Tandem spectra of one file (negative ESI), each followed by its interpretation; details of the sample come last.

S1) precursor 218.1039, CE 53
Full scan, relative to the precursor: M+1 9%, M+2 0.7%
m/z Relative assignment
59.014 0.068 C2H3O2- acetate or sugar cross-ring ion
60.017 0.040
71.014 0.138 C3H3O2-
71.050 0.675 C4H7O- (piece *C(C)(C)CO)
72.009 0.039
72.017 0.079
72.054 0.400
88.041 1.000 C3H6NO2-
89.044 0.494
99.046 0.117 C5H7O2-
100.050 0.114
146.083 0.305 C6H12NO3- (piece *NC(=O)C(O)C(C)(C)CO)
147.087 0.560
Likely pantothenic acid, CC(C)(CO)C(O)C(=O)NCCC(=O)O (C9H17NO5, [M-H]-). Class: Organooxygen compounds. RT = 1.8 min.
Ranked candidates for C9H17NO5 [M-H]-: pantothenic acid, CC(C)(CO)C(O)C(=O)NCCC(=O)O (0.72); CC(C)(CO)C(O)C(=O)OCCC(N)=O (0.06); 3-[(2,5-dihydroxy-4-methylpentanoyl)amino]propanoic acid, CC(CO)CC(O)C(=O)NCCC(=O)O (0.03); something else (0.19)

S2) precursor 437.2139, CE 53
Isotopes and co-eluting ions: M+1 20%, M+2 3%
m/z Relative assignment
71.050 0.668 C4H7O-
88.041 1.000 C3H6NO2-
91.973 0.226
126.855 0.222
141.963 0.225
146.083 0.639 C6H12NO3-
147.088 0.267
218.104 0.622 C9H16NO5-
219.107 0.729
323.236 0.251
350.363 0.225
365.402 0.271
The ion is C18H33N2O10-. This scan alone may not settle the call. RT = 1.8 min

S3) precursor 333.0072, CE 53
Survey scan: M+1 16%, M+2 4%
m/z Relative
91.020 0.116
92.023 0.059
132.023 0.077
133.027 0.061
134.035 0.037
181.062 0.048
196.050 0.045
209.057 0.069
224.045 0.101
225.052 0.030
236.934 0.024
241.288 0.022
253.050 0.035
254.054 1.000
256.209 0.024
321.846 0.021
The ion is C15H9O7S-. This scan alone may not settle the call. Some main peaks are unassigned, so the spectrum may be mixed. RT = 1.8 min

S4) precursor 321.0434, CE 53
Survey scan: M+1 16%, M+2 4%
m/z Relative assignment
63.970 0.082
67.019 0.101 C4H3O-
79.958 0.633
91.057 0.085 C7H7-
91.975 0.128
93.035 0.432 C6H5O-
94.039 0.240
119.052 0.679 C8H7O-
120.055 0.649
121.031 1.000 C7H5O2-
122.034 0.714
130.077 0.074
135.047 0.187 C8H7O2-
136.050 0.281
242.090 0.179
306.856 0.096
C15H13O6S-; most likely C15H14O6S as [M-H]-. No structure assigned. RT = 1.9 min.
Ranked candidates for C15H14O6S [M-H]-: O=S(=O)(O)Oc1ccc(C2COc3cc(O)ccc3C2)cc1 (0.23); O=S(=O)(O)Oc1cccc(C2COc3cc(O)ccc3C2)c1 (in silico) (0.06); something else (0.71)

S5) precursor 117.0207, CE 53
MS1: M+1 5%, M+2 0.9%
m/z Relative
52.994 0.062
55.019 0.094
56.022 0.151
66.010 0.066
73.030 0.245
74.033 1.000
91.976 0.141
Unknown. RT = 2.0 min

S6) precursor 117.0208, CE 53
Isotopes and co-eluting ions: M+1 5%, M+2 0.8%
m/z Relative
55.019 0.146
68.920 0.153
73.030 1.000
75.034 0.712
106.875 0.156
Unassigned. RT = 2.0 min

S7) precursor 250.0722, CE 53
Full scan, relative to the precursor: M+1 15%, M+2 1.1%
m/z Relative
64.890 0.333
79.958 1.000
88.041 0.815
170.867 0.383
The ion is C12H12NO5-. This scan alone may not settle the call. Some main peaks are unassigned, so the spectrum may be mixed. RT = 2.2 min

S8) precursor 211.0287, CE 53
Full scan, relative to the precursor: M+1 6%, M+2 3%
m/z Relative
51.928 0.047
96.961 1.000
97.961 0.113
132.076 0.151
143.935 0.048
Reads as inorganic or metal-containing ion. RT = 2.2 min

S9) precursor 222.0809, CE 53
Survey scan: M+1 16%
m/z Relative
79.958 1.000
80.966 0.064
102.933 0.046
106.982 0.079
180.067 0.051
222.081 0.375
Reads as inorganic or metal-containing ion. RT = 2.2 min

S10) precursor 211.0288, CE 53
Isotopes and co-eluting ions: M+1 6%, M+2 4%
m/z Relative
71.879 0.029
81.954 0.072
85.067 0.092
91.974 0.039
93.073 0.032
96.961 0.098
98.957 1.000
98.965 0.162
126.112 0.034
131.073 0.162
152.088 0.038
Reads as inorganic or metal-containing ion. RT = 2.3 min

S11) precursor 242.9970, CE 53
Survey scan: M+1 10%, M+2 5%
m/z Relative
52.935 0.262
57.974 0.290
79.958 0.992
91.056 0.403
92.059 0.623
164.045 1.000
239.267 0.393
C9H7O6S-; most likely C9H8O6S as [M-H]-. No structure assigned. Some main peaks are unassigned, so the spectrum may be mixed. RT = 2.3 min

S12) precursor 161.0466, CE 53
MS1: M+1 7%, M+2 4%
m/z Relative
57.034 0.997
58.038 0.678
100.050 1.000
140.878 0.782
Ion formula probably C7H5N4O-. Some main peaks are unassigned, so the spectrum may be mixed. RT = 2.3 min

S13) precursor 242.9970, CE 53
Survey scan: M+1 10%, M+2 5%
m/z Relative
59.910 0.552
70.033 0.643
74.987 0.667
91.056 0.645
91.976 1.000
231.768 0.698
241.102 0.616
The ion is C9H7O6S-. This scan alone may not settle the call. Some main peaks are unassigned, so the spectrum may be mixed. RT = 2.3 min

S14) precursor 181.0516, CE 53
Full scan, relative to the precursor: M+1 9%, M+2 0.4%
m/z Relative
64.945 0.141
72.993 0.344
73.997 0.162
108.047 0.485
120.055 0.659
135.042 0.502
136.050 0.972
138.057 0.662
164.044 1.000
Ion formula probably C9H9O4-. Some main peaks are unassigned, so the spectrum may be mixed. RT = 2.4 min

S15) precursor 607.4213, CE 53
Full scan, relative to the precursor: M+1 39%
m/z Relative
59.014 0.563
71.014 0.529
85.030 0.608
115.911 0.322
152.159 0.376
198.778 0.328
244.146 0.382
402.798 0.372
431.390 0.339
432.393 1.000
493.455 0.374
Ion formula probably C35H59O8-. This scan alone may not settle the call. Some main peaks are unassigned, so the spectrum may be mixed. RT = 2.6 min

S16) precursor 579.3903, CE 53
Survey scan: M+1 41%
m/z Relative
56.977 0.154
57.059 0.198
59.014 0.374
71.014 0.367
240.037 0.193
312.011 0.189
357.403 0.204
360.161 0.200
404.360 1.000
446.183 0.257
The ion is C33H55O8-. This scan alone may not settle the call. Some main peaks are unassigned, so the spectrum may be mixed. RT = 2.6 min

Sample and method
Organism: Rattus norvegicus
Instrument: Thermo Q Exactive Orbitrap
Preparation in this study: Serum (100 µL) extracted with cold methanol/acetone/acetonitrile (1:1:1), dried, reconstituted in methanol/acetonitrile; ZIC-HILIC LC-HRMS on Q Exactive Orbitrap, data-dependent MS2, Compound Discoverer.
Dose: 15 mg/kg/day
Material: serum
Health: control (group housed)
Time: 3 weeks treatment
Treatment: fluoxetine
Project: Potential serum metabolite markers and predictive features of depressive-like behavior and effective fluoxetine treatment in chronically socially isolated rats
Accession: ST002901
